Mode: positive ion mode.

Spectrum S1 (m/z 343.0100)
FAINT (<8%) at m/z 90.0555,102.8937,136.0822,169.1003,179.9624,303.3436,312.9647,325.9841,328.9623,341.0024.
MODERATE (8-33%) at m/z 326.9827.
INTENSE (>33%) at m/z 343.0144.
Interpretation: Likely inorganic or metal-containing ion. tR 51.3 min.

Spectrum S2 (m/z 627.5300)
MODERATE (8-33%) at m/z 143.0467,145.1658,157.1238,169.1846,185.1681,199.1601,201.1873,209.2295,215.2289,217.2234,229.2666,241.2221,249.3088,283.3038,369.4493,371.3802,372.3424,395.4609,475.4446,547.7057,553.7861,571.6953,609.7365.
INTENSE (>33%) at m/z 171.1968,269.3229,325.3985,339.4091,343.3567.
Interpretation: Ion formula C41H71O4+; adduct and structure open. A better scan would help confirm this. tR 52.0 min.

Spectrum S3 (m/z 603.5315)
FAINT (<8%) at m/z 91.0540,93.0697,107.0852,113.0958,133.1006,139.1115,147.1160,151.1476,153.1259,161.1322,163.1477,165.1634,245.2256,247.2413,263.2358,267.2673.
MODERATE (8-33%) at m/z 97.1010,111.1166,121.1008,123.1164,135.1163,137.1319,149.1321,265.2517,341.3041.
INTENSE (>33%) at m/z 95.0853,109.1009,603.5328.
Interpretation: Likely formula C39H72O5 ([M+H-H2O]+, ion C39H71O4+). tR 52.1 min.
Fragment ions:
m/z 603.5328 precursor
m/z 341.3041 C21H41O3+
m/z 267.2673 C18H35O+
m/z 265.2517 C18H33O+
m/z 263.2358 C18H31O+
m/z 247.2413 C18H31+
m/z 245.2256 C18H29+
m/z 165.1634 C12H21+
m/z 163.1477 C12H19+
m/z 161.1322 C12H17+
m/z 151.1476 C11H19+
m/z 149.1321 C11H17+
m/z 147.1160 C11H15+
m/z 139.1115 C9H15O+
m/z 137.1319 C10H17+
m/z 135.1163 C10H15+
m/z 133.1006 C10H13+
m/z 123.1164 C9H15+
m/z 121.1008 C9H13+
m/z 113.0958 C7H13O+
m/z 111.1166 C8H15+
m/z 109.1009 C8H13+
m/z 107.0852 C8H11+
m/z 97.1010 C7H13+
m/z 95.0853 C7H11+
m/z 93.0697 C7H9+
m/z 91.0540 C7H7+

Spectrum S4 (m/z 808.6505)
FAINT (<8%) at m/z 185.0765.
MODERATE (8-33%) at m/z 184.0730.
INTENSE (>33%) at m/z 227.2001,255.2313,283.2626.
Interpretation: [M+NH4]+ of C44H86O11; a weak lead is CCCCCCCCCCCCCCCC(=O)OCCOCCOCCOCCOCCOCCOCCOCCOC(=O)CCCCCCCCCCC or something close to it. tR 52.2 min.
Ranked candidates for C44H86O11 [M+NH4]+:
CCCCCCCCCCCCCCCC(=O)OCCOCCOCCOCCOCCOCCOCCOCCOC(=O)CCCCCCCCCCC: 54%
CCCCCCCCCCCCCCCCCC(=O)OCCOCCOCCOCCOCCOCCOCCOCCOC(=O)CCCCCCCCC: 4%
CCCCCCCCCCCCCC(=O)OCCOCCOCCOCCOCCOCCOCCOCCOC(=O)CCCCCCCCCCCCC (in silico): 3%
none of these: 39%
Fragment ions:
m/z 283.2626 C18H35O2+
m/z 255.2313 C16H31O2+
m/z 227.2001 C14H27O2+
m/z 184.0730 C9H12O4+•

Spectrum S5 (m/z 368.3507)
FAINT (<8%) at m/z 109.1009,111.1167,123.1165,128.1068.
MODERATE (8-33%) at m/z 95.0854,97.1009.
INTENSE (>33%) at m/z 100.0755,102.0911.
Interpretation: Likely formula C23H45NO2 ([M+H]+, ion C23H46NO2+). tR 52.2 min.
Fragment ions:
m/z 111.1167 C8H15+
m/z 109.1009 C8H13+
m/z 102.0911 C5H12NO+
m/z 100.0755 C5H10NO+
m/z 97.1009 C7H13+
m/z 95.0854 C7H11+

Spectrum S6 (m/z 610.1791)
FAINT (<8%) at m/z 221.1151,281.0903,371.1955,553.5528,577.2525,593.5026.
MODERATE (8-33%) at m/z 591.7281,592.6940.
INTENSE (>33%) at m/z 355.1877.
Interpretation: Likely siloxane background ion. A better scan would help confirm this. tR 52.4 min.

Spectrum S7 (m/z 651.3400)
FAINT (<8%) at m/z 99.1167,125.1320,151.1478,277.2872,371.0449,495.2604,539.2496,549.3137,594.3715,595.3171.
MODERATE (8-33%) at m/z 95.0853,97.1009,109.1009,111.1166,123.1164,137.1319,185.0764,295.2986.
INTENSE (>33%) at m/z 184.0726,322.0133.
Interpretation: Small ions: 137.1319 C10H17+, 125.1320 C9H17+, 123.1164 C9H15+, 111.1166 C8H15+, 109.1009 C8H13+, 97.1009 C7H13+, 95.0853 C7H11+. tR 52.7 min.

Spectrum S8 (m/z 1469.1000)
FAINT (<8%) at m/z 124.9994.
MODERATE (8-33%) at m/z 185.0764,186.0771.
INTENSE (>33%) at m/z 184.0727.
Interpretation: Tentative composition C80H160NO17P2+. tR 52.7 min.
Fragment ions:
m/z 184.0727 C5H15NO4P+

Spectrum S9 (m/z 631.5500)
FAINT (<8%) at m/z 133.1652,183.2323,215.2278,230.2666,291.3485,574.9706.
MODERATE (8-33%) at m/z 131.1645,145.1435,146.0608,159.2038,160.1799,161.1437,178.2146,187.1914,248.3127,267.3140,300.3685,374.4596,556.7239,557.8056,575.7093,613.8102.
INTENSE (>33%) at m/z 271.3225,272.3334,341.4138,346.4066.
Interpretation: Small ions: 160.1799 C8H22N3+, 145.1435 C6H17N4+. tR 52.9 min.

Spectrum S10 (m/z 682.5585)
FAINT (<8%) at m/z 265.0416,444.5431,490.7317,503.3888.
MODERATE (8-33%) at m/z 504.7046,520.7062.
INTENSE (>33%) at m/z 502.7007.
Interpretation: Ion formula C40H76NO7+; adduct and structure open. A better scan would help confirm this. Some main peaks are unassigned, so the spectrum may be mixed. tR 53.3 min.

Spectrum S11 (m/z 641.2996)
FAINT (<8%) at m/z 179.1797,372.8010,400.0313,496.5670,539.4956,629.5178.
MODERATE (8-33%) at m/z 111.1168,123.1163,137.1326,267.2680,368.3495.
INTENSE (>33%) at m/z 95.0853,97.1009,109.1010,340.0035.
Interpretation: Small ions: 137.1326 C10H17+, 123.1163 C9H15+, 111.1168 C8H15+, 109.1010 C8H13+, 97.1009 C7H13+, 95.0853 C7H11+. tR 53.8 min.

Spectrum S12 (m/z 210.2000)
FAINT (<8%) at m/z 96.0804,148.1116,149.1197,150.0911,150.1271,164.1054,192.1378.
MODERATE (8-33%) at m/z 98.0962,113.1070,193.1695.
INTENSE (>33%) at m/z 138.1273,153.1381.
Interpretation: No confident match or formula. tR 53.9 min.

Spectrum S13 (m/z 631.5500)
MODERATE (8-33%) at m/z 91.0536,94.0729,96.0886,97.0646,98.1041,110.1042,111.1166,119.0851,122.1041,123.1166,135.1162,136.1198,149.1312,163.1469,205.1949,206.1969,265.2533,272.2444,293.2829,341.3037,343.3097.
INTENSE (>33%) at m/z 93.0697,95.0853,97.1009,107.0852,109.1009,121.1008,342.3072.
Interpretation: Small ions: 135.1162 C10H15+, 123.1166 C9H15+, 121.1008 C9H13+, 119.0851 C9H11+, 111.1166 C8H15+, 109.1009 C8H13+, 107.0852 C8H11+, 97.1009 C7H13+, 95.0853 C7H11+, 93.0697 C7H9+, 91.0536 C7H7+. tR 53.9 min.

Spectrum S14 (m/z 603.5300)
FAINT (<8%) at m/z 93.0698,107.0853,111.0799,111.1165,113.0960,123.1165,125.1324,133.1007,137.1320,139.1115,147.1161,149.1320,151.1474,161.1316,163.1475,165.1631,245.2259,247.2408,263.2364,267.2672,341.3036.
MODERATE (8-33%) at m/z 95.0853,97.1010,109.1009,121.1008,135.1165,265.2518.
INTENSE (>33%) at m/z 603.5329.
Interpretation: Likely formula C39H72O5 ([M+H-H2O]+, ion C39H71O4+). tR 54.2 min.
Fragment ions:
m/z 603.5329 precursor
m/z 341.3036 C21H41O3+
m/z 267.2672 C18H35O+
m/z 265.2518 C18H33O+
m/z 263.2364 C18H31O+
m/z 247.2408 C18H31+
m/z 245.2259 C18H29+
m/z 165.1631 C12H21+
m/z 163.1475 C12H19+
m/z 161.1316 C12H17+
m/z 151.1474 C11H19+
m/z 149.1320 C11H17+
m/z 147.1161 C11H15+
m/z 139.1115 C9H15O+
m/z 137.1320 C10H17+
m/z 135.1165 C10H15+
m/z 133.1007 C10H13+
m/z 125.1324 C9H17+
m/z 123.1165 C9H15+
m/z 121.1008 C9H13+
m/z 113.0960 C7H13O+
m/z 111.1165 C8H15+
m/z 111.0799 C7H11O+
m/z 109.1009 C8H13+
m/z 107.0853 C8H11+
m/z 97.1010 C7H13+
m/z 95.0853 C7H11+
m/z 93.0698 C7H9+

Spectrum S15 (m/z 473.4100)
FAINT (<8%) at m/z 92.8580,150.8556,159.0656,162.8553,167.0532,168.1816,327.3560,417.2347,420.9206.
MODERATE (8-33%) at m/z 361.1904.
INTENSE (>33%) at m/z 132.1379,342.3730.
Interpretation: Small ions: 132.1379 C7H18NO+. Formula candidates: C30H53N2O2+ (score 0.15, explains 39%). tR 54.2 min.

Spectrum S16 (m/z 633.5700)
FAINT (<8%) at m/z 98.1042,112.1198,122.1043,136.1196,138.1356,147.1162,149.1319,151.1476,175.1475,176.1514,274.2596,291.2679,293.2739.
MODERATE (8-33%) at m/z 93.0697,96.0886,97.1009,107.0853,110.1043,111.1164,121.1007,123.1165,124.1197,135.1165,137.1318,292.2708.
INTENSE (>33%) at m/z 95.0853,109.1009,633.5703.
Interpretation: Small ions: 151.1476 C11H19+, 149.1319 C11H17+, 147.1162 C11H15+, 137.1318 C10H17+, 135.1165 C10H15+, 123.1165 C9H15+, 121.1007 C9H13+, 111.1164 C8H15+, 109.1009 C8H13+, 107.0853 C8H11+, 97.1009 C7H13+, 95.0853 C7H11+, 93.0697 C7H9+. tR 54.4 min.

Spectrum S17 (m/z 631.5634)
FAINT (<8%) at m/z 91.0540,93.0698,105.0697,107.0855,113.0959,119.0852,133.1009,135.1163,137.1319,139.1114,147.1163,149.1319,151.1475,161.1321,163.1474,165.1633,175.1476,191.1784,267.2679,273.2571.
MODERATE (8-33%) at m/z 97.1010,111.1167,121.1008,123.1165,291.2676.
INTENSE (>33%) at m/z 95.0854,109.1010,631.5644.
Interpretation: Likely formula C41H76O5 ([M+H-H2O]+, ion C41H75O4+). tR 54.9 min.
Fragment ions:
m/z 631.5644 precursor
m/z 291.2676 C20H35O+
m/z 273.2571 C20H33+
m/z 267.2679 C18H35O+
m/z 191.1784 C14H23+
m/z 175.1476 C13H19+
m/z 165.1633 C12H21+
m/z 163.1474 C12H19+
m/z 161.1321 C12H17+
m/z 151.1475 C11H19+
m/z 149.1319 C11H17+
m/z 147.1163 C11H15+
m/z 139.1114 C9H15O+
m/z 137.1319 C10H17+
m/z 135.1163 C10H15+
m/z 133.1009 C10H13+
m/z 123.1165 C9H15+
m/z 121.1008 C9H13+
m/z 119.0852 C9H11+
m/z 113.0959 C7H13O+
m/z 111.1167 C8H15+
m/z 109.1010 C8H13+
m/z 107.0855 C8H11+
m/z 105.0697 C8H9+
m/z 97.1010 C7H13+
m/z 95.0854 C7H11+
m/z 93.0698 C7H9+
m/z 91.0540 C7H7+

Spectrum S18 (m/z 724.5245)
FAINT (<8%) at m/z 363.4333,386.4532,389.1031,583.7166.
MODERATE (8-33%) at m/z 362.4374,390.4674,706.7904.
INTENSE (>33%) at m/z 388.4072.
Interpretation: Tentatively the lipid PE 36:3 (C41H76NO8P, [M+H-H2O]+). tR 55.0 min.

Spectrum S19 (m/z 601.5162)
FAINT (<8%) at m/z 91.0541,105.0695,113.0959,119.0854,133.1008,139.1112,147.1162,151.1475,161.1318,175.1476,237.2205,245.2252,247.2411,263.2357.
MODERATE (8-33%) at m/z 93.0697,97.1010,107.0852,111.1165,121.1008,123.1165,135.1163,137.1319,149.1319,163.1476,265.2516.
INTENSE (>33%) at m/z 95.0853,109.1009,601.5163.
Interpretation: Likely formula C39H70O5 ([M+H-H2O]+, ion C39H69O4+). tR 55.1 min.
Fragment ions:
m/z 601.5163 precursor
m/z 265.2516 C18H33O+
m/z 263.2357 C18H31O+
m/z 247.2411 C18H31+
m/z 245.2252 C18H29+
m/z 237.2205 C16H29O+
m/z 175.1476 C13H19+
m/z 163.1476 C12H19+
m/z 161.1318 C12H17+
m/z 151.1475 C11H19+
m/z 149.1319 C11H17+
m/z 147.1162 C11H15+
m/z 139.1112 C9H15O+
m/z 137.1319 C10H17+
m/z 135.1163 C10H15+
m/z 133.1008 C10H13+
m/z 123.1165 C9H15+
m/z 121.1008 C9H13+
m/z 119.0854 C9H11+
m/z 113.0959 C7H13O+
m/z 111.1165 C8H15+
m/z 109.1009 C8H13+
m/z 107.0852 C8H11+
m/z 105.0695 C8H9+
m/z 97.1010 C7H13+
m/z 95.0853 C7H11+
m/z 93.0697 C7H9+
m/z 91.0541 C7H7+

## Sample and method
Sample origin: Homo sapiens
Instrument: LTQ Orbitrap Velos
Method: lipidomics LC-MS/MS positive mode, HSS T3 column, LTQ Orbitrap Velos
Time: 12 h
Treatment: icMERS-CoV infection
Material: primary human airway epithelial cells
Project: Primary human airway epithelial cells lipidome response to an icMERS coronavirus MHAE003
